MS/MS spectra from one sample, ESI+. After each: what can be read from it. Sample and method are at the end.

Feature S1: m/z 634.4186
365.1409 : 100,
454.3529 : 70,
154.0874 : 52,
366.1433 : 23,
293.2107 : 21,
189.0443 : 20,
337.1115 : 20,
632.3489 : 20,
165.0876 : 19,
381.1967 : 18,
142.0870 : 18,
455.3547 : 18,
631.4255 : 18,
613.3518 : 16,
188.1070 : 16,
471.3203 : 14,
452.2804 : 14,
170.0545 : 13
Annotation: Mass differences fit C6H12O6 to 454.3529. No confident formula. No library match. Observed at 321 s.

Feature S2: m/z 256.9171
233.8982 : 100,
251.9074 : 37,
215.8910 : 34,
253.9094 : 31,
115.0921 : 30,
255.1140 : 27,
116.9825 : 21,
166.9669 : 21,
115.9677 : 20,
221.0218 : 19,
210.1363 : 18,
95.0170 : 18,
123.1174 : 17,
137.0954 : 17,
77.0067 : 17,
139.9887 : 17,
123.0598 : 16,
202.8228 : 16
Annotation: No confident formula. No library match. Observed at 472 s.

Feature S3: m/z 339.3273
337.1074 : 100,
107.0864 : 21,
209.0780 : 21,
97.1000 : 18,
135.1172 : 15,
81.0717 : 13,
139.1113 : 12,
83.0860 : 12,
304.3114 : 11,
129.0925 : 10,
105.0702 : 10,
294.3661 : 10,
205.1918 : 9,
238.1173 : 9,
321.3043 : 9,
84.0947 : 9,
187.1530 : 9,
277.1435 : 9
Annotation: Ion formula probably C22H43O2+. Some main peaks are unassigned, so the spectrum may be mixed. Observed at 436 s.

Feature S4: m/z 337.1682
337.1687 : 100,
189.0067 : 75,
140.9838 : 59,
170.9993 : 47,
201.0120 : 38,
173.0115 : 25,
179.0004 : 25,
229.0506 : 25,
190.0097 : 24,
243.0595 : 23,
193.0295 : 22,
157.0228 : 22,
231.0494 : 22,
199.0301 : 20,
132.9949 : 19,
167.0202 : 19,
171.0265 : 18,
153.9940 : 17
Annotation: Likely metal adduct ion. A better scan would help confirm this. (p = 0.62). Observed at 413 s.

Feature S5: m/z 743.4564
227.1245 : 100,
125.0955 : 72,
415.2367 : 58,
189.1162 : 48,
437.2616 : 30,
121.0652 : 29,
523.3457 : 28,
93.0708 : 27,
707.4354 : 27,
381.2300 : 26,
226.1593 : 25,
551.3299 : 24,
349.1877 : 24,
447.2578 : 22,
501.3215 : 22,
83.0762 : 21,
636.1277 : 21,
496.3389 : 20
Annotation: Mass differences fit 2 H2O to 707.4354. Small ions: 93.0708 C7H9+. No confident formula. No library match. Observed at 314 s.

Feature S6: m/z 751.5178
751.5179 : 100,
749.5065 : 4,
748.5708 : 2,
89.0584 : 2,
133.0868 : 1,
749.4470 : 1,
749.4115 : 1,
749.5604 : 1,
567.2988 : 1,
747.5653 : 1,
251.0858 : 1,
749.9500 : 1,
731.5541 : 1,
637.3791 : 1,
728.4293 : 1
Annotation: Ion formula probably C37H76NaO13+. This ion alone may not settle the call. Observed at 352 s.

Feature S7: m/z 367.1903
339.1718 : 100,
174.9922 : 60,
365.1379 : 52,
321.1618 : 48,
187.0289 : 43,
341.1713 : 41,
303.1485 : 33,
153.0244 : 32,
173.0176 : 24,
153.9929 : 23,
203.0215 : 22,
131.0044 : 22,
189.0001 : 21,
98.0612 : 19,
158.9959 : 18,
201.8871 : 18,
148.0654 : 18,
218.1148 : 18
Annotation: Small ions: 98.0612 C5H8NO+. No confident formula. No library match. Observed at 390 s.

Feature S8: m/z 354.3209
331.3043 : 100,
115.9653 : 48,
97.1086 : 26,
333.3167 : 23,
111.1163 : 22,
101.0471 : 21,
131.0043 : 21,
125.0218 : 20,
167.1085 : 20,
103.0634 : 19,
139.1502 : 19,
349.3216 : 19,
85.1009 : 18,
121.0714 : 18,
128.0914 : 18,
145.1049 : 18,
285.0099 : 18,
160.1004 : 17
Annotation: Small ions: 85.1009 C6H13+. No confident formula. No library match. Observed at 460 s.

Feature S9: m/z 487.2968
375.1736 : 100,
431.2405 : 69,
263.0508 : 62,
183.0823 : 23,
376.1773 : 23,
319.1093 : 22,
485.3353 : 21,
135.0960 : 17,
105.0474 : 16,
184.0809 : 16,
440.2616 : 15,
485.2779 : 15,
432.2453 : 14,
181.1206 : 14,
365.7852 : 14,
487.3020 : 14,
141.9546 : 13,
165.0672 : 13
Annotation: Ion formula probably C29H44O4P+. A better scan would help confirm this. Observed at 416 s.

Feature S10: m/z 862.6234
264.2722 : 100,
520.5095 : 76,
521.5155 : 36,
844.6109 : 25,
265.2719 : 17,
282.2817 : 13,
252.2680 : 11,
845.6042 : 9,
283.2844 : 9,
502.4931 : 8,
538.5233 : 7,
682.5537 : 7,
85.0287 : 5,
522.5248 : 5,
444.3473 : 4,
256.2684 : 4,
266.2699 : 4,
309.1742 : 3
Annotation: Ion formula C46H88NO13+; adduct and structure open. A better scan would help confirm this. Observed at 508 s.

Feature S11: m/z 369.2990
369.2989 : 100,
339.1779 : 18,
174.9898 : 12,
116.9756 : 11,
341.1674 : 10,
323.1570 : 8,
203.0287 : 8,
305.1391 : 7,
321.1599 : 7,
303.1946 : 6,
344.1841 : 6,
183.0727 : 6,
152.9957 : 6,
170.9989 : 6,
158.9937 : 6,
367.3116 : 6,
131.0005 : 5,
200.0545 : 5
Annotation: No confident formula. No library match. Observed at 388 s.

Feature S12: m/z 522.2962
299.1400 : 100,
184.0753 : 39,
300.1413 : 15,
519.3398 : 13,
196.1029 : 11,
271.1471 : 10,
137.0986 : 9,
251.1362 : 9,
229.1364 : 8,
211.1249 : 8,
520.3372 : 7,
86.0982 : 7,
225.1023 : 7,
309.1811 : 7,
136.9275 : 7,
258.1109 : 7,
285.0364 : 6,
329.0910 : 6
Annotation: No confident formula. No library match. Observed at 320 s.

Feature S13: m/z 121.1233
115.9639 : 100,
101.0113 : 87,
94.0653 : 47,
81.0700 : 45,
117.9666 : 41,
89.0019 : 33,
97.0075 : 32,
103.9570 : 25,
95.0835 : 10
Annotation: No confident formula. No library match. Observed at 528 s.

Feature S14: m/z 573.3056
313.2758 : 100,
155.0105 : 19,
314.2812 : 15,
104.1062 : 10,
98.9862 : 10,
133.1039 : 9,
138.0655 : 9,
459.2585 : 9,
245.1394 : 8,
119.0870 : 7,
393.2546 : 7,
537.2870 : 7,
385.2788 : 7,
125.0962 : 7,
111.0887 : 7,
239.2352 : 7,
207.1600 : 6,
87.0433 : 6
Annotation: Tentatively the lipid LPI 16:0 (C25H49O12P, [M+H]+). (p = 0.68). Observed at 314 s.
Annotated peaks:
119.0870 C9H11+
125.0962 C8H13O+
155.0105 C3H8O5P+
207.1600 C10H23O4+
245.1394 C12H21O5+
313.2758 C19H37O3+
459.2585 C23H39O9+ (loss of C2H11O3P)
537.2870 C25H46O10P+ (loss of 2 H2O)

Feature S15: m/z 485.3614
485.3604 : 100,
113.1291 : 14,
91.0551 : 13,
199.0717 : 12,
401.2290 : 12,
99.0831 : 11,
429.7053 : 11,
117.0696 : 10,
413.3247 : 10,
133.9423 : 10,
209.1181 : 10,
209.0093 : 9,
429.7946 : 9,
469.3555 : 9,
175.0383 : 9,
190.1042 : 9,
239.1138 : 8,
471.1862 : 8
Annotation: Ion formula probably C29H50NaO4+. This ion alone may not settle the call. Observed at 451 s.

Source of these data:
Source: Homo sapiens
MS platform: maXis
Clinical group: rotavirus vaccine responder
Recent antibiotic use: <1 month
Material: stool
Extract: ethanol extraction
Data set: CMI - UVA Fecal Metabolomics 10.11.2018
